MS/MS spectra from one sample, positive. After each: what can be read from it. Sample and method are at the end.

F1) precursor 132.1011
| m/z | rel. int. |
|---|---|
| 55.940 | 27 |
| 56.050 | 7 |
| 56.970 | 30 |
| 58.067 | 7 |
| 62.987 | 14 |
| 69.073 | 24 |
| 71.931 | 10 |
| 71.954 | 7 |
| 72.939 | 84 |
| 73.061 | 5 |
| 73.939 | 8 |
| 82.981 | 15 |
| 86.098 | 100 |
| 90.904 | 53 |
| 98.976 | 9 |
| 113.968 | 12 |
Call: Composition C6H14NO2+; not identified further. Possibly formed in the source. Much of the strong signal is not assigned to this ion. Eluted at 241 s.

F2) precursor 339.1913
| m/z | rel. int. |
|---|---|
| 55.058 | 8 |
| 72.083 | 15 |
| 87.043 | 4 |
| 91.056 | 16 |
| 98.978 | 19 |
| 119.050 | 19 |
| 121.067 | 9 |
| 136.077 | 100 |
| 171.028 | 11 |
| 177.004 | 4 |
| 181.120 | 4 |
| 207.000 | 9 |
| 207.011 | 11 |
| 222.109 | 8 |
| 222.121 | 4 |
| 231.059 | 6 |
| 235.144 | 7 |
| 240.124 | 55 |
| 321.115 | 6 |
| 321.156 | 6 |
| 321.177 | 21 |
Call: Likely formula C17H26N2O5 ([M+H]+, ion C17H27N2O5+). Likely class: Carboxylic acids and derivatives. Eluted at 238 s.
Assigned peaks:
  240.124 C12H18NO4+
  235.144 C13H19N2O2+
  171.028 C7H7O5+
  136.077 C8H10NO+
  119.050 C8H7O+
  91.056 C7H7+
  87.043 C4H7O2+

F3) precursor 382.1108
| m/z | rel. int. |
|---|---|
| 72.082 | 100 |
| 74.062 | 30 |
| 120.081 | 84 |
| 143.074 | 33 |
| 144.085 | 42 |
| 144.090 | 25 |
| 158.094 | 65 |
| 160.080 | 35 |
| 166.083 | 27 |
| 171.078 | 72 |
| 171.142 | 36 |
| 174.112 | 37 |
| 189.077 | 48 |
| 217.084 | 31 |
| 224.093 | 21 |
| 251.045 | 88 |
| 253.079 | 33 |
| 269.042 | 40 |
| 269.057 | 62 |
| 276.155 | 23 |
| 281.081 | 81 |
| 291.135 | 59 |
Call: Small ions: 120.081 C8H10N+, 72.082 C4H10N+. Formula: undetermined. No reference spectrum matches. Eluted at 231 s.

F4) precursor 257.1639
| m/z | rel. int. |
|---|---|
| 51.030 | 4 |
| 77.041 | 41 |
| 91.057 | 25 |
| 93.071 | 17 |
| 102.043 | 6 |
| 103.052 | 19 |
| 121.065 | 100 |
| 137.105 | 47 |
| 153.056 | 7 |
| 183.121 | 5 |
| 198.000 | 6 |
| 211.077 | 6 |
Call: Small ions: 93.071 C7H9+. Formula: undetermined. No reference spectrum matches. Eluted at 242 s.

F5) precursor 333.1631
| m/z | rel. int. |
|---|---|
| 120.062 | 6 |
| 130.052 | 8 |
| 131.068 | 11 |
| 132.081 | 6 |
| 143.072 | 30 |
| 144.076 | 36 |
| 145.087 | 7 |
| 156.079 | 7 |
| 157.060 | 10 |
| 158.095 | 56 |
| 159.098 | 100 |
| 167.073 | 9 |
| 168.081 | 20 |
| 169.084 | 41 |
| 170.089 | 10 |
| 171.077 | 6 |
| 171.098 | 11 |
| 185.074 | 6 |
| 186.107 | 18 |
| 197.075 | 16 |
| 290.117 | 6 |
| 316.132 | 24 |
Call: Likely formula C17H21N3O4 ([M+H]+, ion C17H22N3O4+). What was isolated is the M+1 isotope of that ion. Eluted at 239 s.

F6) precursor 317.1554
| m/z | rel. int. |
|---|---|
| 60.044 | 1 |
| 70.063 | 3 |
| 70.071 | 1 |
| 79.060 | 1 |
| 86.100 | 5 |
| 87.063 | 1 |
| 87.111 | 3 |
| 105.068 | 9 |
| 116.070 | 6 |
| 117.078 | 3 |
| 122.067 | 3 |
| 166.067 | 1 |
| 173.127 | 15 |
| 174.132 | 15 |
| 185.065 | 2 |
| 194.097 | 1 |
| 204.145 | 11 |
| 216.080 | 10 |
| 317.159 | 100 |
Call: Small ions: 116.070 C5H10NO2+, 60.044 C2H6NO+. Formula: undetermined. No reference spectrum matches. Eluted at 243 s.

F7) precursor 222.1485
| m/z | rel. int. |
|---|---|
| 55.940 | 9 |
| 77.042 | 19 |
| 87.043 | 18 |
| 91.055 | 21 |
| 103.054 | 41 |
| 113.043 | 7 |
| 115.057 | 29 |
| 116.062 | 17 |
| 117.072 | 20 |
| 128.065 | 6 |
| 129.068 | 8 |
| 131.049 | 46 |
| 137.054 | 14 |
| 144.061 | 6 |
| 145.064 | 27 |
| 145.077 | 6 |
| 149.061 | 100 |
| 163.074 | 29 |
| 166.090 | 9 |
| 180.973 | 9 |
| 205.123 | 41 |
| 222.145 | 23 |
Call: Tentative composition C13H20NO2+. Another ion of the same compound would help confirm this. Eluted at 247 s.
Assigned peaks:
  205.123 C13H17O2+
  149.061 C9H9O2+
  145.064 C10H9O+
  116.062 C9H8+•
  103.054 C8H7+
  91.055 C7H7+
  87.043 C4H7O2+

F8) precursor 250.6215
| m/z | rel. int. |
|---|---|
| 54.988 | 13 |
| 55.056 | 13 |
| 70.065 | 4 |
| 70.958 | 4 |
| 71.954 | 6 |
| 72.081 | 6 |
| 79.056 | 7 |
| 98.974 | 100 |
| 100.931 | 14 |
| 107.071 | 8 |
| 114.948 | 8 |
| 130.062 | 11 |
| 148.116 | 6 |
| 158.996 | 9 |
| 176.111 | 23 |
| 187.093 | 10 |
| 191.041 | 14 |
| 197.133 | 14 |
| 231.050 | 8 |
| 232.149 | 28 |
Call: Formula: undetermined. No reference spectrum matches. Eluted at 231 s.

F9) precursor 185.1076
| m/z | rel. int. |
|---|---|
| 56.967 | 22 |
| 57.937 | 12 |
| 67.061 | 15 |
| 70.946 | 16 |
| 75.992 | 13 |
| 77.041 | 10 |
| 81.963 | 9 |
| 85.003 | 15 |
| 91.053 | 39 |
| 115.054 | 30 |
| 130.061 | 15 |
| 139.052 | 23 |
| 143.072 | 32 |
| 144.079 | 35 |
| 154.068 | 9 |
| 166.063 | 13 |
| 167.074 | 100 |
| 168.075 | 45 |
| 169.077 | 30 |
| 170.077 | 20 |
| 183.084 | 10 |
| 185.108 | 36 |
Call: Composition C12H13N2+; not identified further. Eluted at 243 s.

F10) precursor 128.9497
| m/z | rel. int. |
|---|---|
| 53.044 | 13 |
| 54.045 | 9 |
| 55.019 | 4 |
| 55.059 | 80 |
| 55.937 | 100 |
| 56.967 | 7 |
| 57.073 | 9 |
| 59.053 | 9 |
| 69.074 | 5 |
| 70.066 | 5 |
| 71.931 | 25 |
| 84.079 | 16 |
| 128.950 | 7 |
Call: Likely inorganic or metal-containing ion. Eluted at 238 s.

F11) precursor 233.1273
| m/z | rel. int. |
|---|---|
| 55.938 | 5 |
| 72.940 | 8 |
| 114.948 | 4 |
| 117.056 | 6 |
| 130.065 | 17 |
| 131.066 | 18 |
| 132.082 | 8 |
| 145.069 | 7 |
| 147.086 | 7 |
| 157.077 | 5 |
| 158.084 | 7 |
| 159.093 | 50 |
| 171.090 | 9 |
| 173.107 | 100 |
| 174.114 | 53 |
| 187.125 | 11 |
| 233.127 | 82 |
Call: Likely formula C13H16N2O2 ([M+H]+, ion C13H17N2O2+). Eluted at 233 s.
Assigned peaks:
  233.127 C13H17N2O2+ (precursor)
  187.125 C12H15N2+
  174.114 C11H14N2+•
  173.107 C11H13N2+
  159.093 C10H11N2+
  157.077 C10H9N2+
  132.082 C9H10N+
  130.065 C9H8N+

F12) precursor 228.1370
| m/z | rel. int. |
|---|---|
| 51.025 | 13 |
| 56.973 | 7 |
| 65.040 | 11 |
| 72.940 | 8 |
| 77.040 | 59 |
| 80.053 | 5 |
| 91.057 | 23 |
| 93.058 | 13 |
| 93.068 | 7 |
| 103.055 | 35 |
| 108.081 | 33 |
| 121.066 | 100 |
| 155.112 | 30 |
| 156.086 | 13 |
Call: Likely formula C15H17NO ([M+H]+, ion C15H18NO+). Eluted at 234 s.
Assigned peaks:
  121.066 C8H9O+
  108.081 C7H10N+
  103.055 C8H7+
  93.058 C6H7N+•

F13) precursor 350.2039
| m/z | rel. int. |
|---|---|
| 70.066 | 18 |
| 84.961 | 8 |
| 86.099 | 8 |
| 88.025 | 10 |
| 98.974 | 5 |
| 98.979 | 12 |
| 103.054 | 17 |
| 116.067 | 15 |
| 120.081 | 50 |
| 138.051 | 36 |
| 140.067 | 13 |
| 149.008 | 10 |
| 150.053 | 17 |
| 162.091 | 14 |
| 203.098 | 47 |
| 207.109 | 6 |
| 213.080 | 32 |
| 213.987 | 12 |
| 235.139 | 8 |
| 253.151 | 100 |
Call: Small ions: 120.081 C8H10N+, 70.066 C4H8N+. Formula: undetermined. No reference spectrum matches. Eluted at 237 s.

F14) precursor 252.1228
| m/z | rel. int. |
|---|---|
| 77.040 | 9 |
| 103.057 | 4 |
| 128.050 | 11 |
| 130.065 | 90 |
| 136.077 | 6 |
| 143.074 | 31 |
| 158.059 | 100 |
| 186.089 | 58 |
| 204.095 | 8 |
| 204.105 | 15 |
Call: Likely formula C13H17NO4 ([M+H]+, ion C13H18NO4+). Eluted at 238 s.
Assigned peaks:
  158.059 C10H8NO+
  143.074 C10H9N+•
  130.065 C9H8N+
  128.050 C9H6N+
  77.040 C6H5+

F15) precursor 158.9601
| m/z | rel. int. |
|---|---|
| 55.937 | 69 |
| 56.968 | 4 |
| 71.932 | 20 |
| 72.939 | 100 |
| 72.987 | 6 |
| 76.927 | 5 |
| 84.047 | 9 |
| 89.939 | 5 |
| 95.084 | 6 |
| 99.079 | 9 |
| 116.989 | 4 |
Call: Likely inorganic or metal-containing ion. Eluted at 247 s.

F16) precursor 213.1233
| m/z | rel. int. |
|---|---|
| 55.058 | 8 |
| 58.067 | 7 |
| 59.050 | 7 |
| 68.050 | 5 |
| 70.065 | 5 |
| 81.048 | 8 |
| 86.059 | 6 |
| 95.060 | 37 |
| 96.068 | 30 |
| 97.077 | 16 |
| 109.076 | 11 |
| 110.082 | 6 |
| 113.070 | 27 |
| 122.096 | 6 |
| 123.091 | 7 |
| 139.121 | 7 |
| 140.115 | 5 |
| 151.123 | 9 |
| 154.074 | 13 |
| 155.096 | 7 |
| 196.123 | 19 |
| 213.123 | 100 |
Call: Likely formula C10H16N2O3 ([M+H]+, ion C10H17N2O3+). Eluted at 229 s.
Assigned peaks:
  213.123 C10H17N2O3+ (precursor)
  154.074 C7H10N2O2+•
  151.123 C9H15N2+
  123.091 C7H11N2+
  122.096 C8H12N+
  113.070 C5H9N2O+
  109.076 C6H9N2+
  97.077 C5H9N2+
  95.060 C5H7N2+
  86.059 C4H8NO+
  70.065 C4H8N+
  68.050 C4H6N+
  59.050 C3H7O+

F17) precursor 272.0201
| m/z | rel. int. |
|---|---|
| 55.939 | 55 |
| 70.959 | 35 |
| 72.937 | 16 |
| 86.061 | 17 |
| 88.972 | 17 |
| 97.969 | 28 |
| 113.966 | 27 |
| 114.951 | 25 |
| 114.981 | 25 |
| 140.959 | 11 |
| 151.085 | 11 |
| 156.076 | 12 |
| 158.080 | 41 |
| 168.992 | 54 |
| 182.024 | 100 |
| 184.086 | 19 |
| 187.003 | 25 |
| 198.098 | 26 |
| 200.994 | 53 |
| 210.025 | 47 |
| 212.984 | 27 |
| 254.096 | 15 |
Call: Formula: undetermined. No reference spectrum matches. Eluted at 234 s.

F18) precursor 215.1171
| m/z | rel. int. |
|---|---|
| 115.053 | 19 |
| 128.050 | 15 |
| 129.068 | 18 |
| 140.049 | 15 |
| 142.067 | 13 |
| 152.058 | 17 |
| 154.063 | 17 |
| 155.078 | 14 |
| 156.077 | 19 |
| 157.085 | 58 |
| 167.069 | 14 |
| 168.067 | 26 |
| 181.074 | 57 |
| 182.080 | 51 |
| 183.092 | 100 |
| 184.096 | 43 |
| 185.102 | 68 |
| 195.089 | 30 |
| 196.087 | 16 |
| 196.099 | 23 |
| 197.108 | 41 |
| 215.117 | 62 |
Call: Likely formula C13H14N2O ([M+H]+, ion C13H15N2O+). Much of the strong signal is not assigned to this ion. Eluted at 234 s.

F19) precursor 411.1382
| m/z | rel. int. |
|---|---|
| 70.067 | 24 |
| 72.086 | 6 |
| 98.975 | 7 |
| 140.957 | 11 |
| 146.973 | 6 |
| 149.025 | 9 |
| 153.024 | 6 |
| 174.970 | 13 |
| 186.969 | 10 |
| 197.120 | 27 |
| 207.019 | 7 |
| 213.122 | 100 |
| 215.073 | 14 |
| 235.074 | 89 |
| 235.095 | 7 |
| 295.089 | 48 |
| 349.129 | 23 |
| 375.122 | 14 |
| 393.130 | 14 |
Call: Neutral losses: H2O to 393.130. Formula candidates: C17H28N2NaO4S2+, score 0.09. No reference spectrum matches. Eluted at 232 s.

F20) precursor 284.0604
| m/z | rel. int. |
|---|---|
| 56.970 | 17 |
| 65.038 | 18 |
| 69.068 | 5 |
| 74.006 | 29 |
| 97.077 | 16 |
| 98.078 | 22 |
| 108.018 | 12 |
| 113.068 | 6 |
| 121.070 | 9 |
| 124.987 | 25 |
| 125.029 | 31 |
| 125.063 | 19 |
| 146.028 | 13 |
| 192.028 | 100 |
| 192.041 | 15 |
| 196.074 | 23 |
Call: Small ions: 108.018 C4H2N3O+, 65.038 C5H5+. Formula: undetermined. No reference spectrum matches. Eluted at 233 s.

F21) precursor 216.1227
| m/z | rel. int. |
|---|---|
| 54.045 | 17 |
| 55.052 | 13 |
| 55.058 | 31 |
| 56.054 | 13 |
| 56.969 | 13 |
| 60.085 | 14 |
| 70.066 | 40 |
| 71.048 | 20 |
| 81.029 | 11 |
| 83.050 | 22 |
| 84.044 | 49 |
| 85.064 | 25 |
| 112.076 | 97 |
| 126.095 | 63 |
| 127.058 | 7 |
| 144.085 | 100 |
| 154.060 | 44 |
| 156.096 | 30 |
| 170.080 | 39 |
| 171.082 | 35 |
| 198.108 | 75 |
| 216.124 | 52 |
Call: Likely formula C10H17NO4 ([M+H]+, ion C10H18NO4+). Eluted at 247 s.

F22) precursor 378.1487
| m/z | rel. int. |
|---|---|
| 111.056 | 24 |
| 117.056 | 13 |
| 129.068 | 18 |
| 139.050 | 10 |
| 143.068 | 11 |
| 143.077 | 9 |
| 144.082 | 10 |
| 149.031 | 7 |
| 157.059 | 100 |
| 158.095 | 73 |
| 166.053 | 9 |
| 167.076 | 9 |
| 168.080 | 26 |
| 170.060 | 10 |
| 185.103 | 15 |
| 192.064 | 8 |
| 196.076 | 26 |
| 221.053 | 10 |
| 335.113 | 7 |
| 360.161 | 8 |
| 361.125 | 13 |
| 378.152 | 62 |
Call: Neutral losses: NH3 to 361.125. Small ions: 144.082 C10H10N+, 117.056 C5H9O3+, 111.056 C5H7N2O+. Formula: undetermined. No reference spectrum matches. Eluted at 246 s.

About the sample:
Source given for the study: vinegar
Mass spectrometer: Agilent 5977B,  TripleTOF5600
Material: commercial vinegar
Study: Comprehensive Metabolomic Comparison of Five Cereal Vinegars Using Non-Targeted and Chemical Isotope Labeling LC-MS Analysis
Keywords: GC-MS, LC-MS
